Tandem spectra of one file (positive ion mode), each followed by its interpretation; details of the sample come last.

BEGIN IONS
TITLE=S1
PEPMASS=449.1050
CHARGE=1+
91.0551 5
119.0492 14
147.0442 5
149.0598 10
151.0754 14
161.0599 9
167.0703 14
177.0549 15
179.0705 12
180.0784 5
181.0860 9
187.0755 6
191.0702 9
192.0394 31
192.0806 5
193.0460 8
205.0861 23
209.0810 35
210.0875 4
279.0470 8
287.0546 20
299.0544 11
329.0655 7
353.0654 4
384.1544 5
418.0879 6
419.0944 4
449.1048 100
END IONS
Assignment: Losses from the precursor: CH2O to 419.0944. Ranked ion formulas (unconfirmed): C19H22NaO11+, score 0.22; C17H25N2O8S2+, score 0.16. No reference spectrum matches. Eluted at 136 s.

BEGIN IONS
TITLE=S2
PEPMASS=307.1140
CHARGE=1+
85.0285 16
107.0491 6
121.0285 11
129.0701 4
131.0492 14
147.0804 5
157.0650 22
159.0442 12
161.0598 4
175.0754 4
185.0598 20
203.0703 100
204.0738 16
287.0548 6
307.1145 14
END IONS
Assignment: [M+Na]+ of C14H20O6; probably Phenylethyl 2-Glucoside, OCC1OC(OCCc2ccccc2)C(O)C(O)C1O or a near isomer. Another ion of the same compound would help confirm this. Estimated probability 0.73. Eluted at 130 s.
Peak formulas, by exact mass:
  85.0285 C4H5O2+
  107.0491 C7H7O+
  121.0285 C7H5O2+
  129.0701 C10H9+
  131.0492 C9H7O+
  147.0804 C10H11O+
  157.0650 C11H9O+
  159.0442 C10H7O2+
  161.0598 C10H9O2+
  175.0754 C11H11O2+
  185.0598 C12H9O2+
  203.0703 C12H11O3+
  307.1145 C14H20NaO6+ precursor

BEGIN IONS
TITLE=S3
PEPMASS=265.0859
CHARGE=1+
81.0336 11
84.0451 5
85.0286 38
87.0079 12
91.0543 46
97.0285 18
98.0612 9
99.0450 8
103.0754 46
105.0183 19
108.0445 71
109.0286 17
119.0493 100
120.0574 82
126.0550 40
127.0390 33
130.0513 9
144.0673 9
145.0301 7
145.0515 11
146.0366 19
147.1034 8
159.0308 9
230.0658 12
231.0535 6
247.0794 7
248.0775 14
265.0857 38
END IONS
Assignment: Fragments with one fitting formula: 127.0390 C6H7O3+, 126.0550 C6H8NO2+, 108.0445 C6H6NO+, 105.0183 C3H5O4+, 103.0754 C5H11O2+, 97.0285 C5H5O2+, 91.0543 C7H7+, 87.0079 C3H3O3+, 85.0286 C4H5O2+, 84.0451 C4H6NO+, 81.0336 C5H5O+. Commonly read as 91.0543 (benzyl or tropylium), though other structures fit. Ranked ion formulas (unconfirmed): C9H17N2O5S+, score 0.16. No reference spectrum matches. Eluted at 130 s.

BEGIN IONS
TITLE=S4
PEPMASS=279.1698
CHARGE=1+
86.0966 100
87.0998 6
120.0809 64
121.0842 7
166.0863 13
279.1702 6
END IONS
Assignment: Tentatively H-Leu-Phe-OH, CC(C)CC(N)C(=O)NC(Cc1ccccc1)C(=O)O or a related isomer (C15H22N2O3, [M+H]+). Class: Carboxylic acids and derivatives. Estimated probability 0.52. Eluted at 135 s.
Peak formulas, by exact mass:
  86.0966 C5H12N+
  120.0809 C8H10N+
  166.0863 C9H12NO2+
  279.1702 C15H23N2O3+ precursor
Ranked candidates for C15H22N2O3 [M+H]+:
  0.52 H-Leu-Phe-OH, CC(C)CC(N)C(=O)NC(Cc1ccccc1)C(=O)O
  0.06 H-Ile-Phe, CCC(C)C(N)C(=O)NC(Cc1ccccc1)C(=O)O
  0.42 not listed

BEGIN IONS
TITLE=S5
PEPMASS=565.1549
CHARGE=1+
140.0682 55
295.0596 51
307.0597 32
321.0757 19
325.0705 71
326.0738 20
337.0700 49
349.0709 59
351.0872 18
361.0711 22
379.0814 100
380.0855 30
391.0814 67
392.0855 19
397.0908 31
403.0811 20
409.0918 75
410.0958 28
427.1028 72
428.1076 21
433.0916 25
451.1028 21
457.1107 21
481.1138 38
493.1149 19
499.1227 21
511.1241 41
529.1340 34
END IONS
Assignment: Ion formula C26H29O14+; adduct and structure open. Class: Flavonoids. Estimated probability 1.00. Eluted at 135 s.
Peak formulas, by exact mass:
  295.0596 C17H11O5+
  307.0597 C18H11O5+
  321.0757 C19H13O5+
  325.0705 C18H13O6+
  337.0700 C19H13O6+
  351.0872 C20H15O6+
  397.0908 C21H17O8+
  403.0811 C23H15O7+
  427.1028 C22H19O9+
  433.0916 C24H17O8+
  451.1028 C24H19O9+
  481.1138 C25H21O10+
  493.1149 C26H21O10+
  499.1227 C25H23O11+
  511.1241 C26H23O11+
  529.1340 C26H25O12+

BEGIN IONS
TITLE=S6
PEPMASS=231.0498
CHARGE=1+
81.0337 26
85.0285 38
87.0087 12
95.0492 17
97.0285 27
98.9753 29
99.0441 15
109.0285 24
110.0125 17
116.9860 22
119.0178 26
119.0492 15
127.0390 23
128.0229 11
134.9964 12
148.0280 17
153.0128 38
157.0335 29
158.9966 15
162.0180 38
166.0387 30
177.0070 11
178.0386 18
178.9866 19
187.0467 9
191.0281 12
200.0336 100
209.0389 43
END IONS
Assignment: Ion formula C9H11O7+; adduct and structure open. A better scan would help confirm this. Much of the strong signal is not assigned to this ion. Eluted at 130 s.

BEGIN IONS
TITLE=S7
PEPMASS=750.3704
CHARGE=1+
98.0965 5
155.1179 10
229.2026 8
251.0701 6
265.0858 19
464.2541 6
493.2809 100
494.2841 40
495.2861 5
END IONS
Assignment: Fragments with one fitting formula: 155.1179 C8H15N2O+, 98.0965 C6H12N+. Formula: undetermined. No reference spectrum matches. Eluted at 129 s.

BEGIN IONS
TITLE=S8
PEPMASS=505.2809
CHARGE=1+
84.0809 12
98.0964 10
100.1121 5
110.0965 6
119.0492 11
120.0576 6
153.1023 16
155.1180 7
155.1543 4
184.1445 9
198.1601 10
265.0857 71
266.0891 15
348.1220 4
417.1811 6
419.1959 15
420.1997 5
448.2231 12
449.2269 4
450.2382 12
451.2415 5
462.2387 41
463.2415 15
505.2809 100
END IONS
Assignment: Best ion formula, uncertain: C29H37N4O4+. Estimated probability 0.59. Eluted at 129 s.
Peak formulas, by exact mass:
  84.0809 C5H10N+
  98.0964 C6H12N+
  100.1121 C6H14N+
  110.0965 C7H12N+
  119.0492 C8H7O+
  153.1023 C8H13N2O+
  155.1180 C8H15N2O+
  155.1543 C9H19N2+
  184.1445 C9H18N3O+
  198.1601 C10H20N3O+
  265.0857 C17H13O3+
  417.1811 C25H25N2O4+
  419.1959 C25H27N2O4+
  448.2231 C26H30N3O4+
  450.2382 C26H32N3O4+
  462.2387 C27H32N3O4+
  505.2809 C29H37N4O4+ precursor

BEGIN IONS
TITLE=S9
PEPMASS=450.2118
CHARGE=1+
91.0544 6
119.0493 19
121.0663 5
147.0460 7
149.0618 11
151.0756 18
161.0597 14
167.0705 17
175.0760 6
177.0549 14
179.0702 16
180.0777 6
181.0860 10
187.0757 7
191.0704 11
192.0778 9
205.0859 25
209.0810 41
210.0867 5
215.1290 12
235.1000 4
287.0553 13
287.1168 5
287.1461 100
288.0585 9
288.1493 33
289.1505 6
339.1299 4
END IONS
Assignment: Ion formula C23H32NO8+; adduct and structure open. A better scan would help confirm this. Estimated probability 0.91. Eluted at 129 s.
Peak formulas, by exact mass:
  91.0544 C7H7+
  119.0493 C8H7O+
  151.0756 C9H11O2+
  161.0597 C10H9O2+
  167.0705 C9H11O3+
  175.0760 C11H11O2+
  177.0549 C10H9O3+
  179.0702 C10H11O3+
  181.0860 C10H13O3+
  187.0757 C12H11O2+
  191.0704 C11H11O3+
  205.0859 C12H13O3+
  209.0810 C11H13O4+
  215.1290 C11H19O4+

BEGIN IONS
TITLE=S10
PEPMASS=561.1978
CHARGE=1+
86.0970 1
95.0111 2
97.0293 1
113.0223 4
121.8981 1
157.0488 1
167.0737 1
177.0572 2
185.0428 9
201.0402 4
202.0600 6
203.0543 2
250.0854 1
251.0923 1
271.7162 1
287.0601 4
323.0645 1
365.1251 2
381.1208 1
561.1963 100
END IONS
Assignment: [M+Na]+ of C26H34O12; probably COc1ccc(C(OC2OC(CO)C(O)C(O)C2O)C(CO)Oc2ccc(C=CCO)cc2OC)cc1O or a near isomer. Estimated probability 0.86. Eluted at 135 s.
Peak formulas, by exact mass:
  95.0111 C3H4NaO2+
  97.0293 C5H5O2+
  157.0488 C7H9O4+
  185.0428 C6H10NaO5+
  201.0402 C8H9O6+
  202.0600 C10H11NaO3+•
  203.0543 C8H11O6+
  251.0923 C13H15O5+
  287.0601 C8H15O11+
  365.1251 C18H21O8+
  561.1963 C26H34NaO12+ precursor
Ranked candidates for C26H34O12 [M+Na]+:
  0.18 COc1ccc(C(OC2OC(CO)C(O)C(O)C2O)C(CO)Oc2ccc(C=CCO)cc2OC)cc1O
  0.10 COc1cc(C(O)C(COC2OC(CO)C(O)C(O)C2O)Oc2ccc(C=CCO)cc2OC)ccc1O
  0.72 not listed

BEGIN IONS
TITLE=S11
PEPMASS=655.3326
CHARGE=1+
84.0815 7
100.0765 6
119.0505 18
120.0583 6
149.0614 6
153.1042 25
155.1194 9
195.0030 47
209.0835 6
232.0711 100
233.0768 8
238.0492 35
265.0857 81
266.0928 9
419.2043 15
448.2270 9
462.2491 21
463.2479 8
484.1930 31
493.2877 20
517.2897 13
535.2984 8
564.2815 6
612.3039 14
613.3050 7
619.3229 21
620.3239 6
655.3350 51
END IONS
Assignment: Fragments with one fitting formula: 100.0765 C5H10NO+, 84.0815 C5H10N+. Formula: undetermined. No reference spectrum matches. Eluted at 137 s.

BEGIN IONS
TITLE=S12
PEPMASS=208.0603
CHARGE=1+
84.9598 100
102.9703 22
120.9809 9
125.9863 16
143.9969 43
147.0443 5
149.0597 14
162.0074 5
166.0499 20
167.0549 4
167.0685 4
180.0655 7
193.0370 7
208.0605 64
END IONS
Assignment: Likely calcium adduct ion: CaC4H14N3O4+. Estimated probability 0.65. Eluted at 134 s.

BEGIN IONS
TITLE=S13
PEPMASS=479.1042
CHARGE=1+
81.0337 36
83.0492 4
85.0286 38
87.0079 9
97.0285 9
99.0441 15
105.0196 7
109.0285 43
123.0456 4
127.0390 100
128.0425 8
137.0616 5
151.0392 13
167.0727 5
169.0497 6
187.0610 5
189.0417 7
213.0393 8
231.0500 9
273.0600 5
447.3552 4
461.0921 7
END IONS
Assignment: C18H23O15+; most likely C18H22O15 as [M+H]+. No structure assigned. Estimated probability 0.74. Eluted at 132 s.
Peak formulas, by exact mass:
  81.0337 C5H5O+
  83.0492 C5H7O+
  85.0286 C4H5O2+
  87.0079 C3H3O3+
  97.0285 C5H5O2+
  99.0441 C5H7O2+
  109.0285 C6H5O2+
  127.0390 C6H7O3+
  151.0392 C8H7O3+
  169.0497 C8H9O4+
  187.0610 C8H11O5+
  213.0393 C9H9O6+
  231.0500 C9H11O7+
  273.0600 C11H13O8+
  461.0921 C18H21O14+

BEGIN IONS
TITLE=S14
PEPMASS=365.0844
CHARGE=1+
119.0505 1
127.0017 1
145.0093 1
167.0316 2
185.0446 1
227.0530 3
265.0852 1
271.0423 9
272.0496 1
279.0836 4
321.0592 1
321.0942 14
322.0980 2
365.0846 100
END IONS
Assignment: Tentatively O=C(O)CC(=O)OCC1OC(Oc2ccccc2)C(O)C(O)C1O or a related isomer (C15H18O9, [M+Na]+). Estimated probability 0.67. Eluted at 131 s.
Peak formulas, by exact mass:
  127.0017 C5H3O4+
  167.0316 C6H8NaO4+
  185.0446 C8H9O5+
  227.0530 C8H12NaO6+
  271.0423 C9H12NaO8+
  279.0836 C12H16NaO6+
  321.0592 C13H14NaO8+
  321.0942 C14H18NaO7+
  365.0846 C15H18NaO9+ precursor
Ranked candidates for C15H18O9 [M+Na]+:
  0.67 O=C(O)CC(=O)OCC1OC(Oc2ccccc2)C(O)C(O)C1O
  0.33 not listed

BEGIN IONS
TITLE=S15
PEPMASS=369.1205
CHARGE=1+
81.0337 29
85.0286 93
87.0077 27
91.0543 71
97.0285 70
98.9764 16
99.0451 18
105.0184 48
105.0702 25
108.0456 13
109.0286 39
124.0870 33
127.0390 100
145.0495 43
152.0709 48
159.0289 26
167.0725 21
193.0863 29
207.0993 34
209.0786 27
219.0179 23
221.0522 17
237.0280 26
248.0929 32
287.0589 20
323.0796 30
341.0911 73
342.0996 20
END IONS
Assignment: C17H21O9+; most likely C17H20O9 as [M+H]+. No structure assigned. Estimated probability 0.77. Eluted at 136 s.
Peak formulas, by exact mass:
  81.0337 C5H5O+
  85.0286 C4H5O2+
  87.0077 C3H3O3+
  91.0543 C7H7+
  97.0285 C5H5O2+
  99.0451 C5H7O2+
  105.0184 C3H5O4+
  105.0702 C8H9+
  109.0286 C6H5O2+
  127.0390 C6H7O3+
  145.0495 C6H9O4+
  159.0289 C6H7O5+
  193.0863 C11H13O3+

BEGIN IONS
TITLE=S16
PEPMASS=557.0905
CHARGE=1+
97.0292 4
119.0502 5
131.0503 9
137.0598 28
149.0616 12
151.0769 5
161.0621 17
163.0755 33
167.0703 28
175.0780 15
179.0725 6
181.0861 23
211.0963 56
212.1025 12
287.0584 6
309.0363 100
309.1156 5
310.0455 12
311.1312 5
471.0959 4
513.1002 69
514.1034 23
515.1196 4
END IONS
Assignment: C24H22NaO14+; most likely C24H22O14 as [M+Na]+. No structure assigned. Estimated probability 0.77. Eluted at 136 s.
Peak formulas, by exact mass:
  97.0292 C5H5O2+
  119.0502 C8H7O+
  137.0598 C8H9O2+
  163.0755 C10H11O2+
  167.0703 C9H11O3+
  181.0861 C10H13O3+
  211.0963 C11H15O4+
  309.0363 C15H10NaO6+
  310.0455 C15H11NaO6+•
  513.1002 C23H22NaO12+
Ranked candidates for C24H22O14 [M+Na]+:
  0.06 O=C1C=CC(O)(c2coc3cc(OC4OC(COC(=O)CC(=O)O)C(O)C(O)C4O)cc(O)c3c2=O)C=C1
  0.06 O=C(O)CC(=O)OCC1OC(Oc2cc(O)c3c(=O)c(O)c(-c4ccc(O)cc4)oc3c2)C(O)C(O)C1O
  0.88 not listed

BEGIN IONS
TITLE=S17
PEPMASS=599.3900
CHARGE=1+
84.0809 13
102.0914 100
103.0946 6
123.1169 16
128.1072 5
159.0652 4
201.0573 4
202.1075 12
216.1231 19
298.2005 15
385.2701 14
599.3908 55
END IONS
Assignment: Fragments with one fitting formula: 128.1072 C7H14NO+, 123.1169 C9H15+, 102.0914 C5H12NO+, 84.0809 C5H10N+. Ranked ion formulas (unconfirmed): C31H55N2O9+, score 0.24. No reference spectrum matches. Eluted at 133 s.

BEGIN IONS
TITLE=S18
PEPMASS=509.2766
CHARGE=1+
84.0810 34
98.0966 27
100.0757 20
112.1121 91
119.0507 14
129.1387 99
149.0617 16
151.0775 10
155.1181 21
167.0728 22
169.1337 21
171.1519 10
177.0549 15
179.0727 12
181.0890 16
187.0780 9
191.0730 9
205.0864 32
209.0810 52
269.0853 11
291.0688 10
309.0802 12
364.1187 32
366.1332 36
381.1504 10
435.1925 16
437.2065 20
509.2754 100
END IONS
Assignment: C28H37N4O5+; most likely C28H36N4O5 as [M+H]+. No structure assigned. Estimated probability 0.75. Eluted at 131 s.
Peak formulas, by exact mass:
  84.0810 C5H10N+
  98.0966 C6H12N+
  100.0757 C5H10NO+
  112.1121 C7H14N+
  129.1387 C7H17N2+
  155.1181 C8H15N2O+
  167.0728 C12H9N+•
  169.1337 C9H17N2O+
  177.0549 C10H9O3+
  179.0727 C13H9N+•
  181.0890 C13H11N+•
  205.0864 C12H13O3+
  209.0810 C11H13O4+
  364.1187 C21H18NO5+
  366.1332 C21H20NO5+
  435.1925 C25H27N2O5+
  437.2065 C25H29N2O5+
  509.2754 C28H37N4O5+ precursor

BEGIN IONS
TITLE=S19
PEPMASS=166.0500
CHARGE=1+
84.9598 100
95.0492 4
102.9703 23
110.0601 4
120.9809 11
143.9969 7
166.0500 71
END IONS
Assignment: Likely calcium adduct ion: CaC2H12N3O3+. Estimated probability 0.59. Eluted at 133 s.

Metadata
Species: Zea mays with Bacillus subtilis
Mass spectrometer: Q-Exactive
Preparation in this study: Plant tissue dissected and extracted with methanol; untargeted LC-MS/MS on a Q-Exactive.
Extract: methanol
Material: corn plant tissue
Treatment: Bacillus subtilis inoculation
Study: Corn-Bacillus Interaction V
Tags: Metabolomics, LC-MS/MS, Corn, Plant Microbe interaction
